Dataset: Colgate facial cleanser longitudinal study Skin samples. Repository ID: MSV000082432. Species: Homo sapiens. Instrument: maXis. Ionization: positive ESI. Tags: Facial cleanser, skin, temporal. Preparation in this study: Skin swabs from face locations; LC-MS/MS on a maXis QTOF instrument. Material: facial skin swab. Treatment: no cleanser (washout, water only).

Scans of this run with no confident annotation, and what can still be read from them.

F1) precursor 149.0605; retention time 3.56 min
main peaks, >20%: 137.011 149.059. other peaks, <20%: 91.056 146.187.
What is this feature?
Ion formula probably C9H9O2+. Possibly formed in the source.

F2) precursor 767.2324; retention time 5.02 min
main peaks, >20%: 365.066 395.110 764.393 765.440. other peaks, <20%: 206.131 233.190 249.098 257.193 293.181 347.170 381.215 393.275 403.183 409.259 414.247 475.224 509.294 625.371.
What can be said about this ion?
Ion formula probably C40H40NaO14+. A better scan would help confirm this.

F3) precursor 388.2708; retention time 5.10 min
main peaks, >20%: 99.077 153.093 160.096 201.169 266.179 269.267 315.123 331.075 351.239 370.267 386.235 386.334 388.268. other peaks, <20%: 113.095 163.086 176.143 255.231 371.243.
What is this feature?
Neutral losses: NH3 to 371.243.

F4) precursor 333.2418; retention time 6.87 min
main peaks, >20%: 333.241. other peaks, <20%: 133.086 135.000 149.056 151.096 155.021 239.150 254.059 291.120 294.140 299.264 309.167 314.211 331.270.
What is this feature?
Ion formula probably C19H34NaO3+. This ion alone may not settle the call.
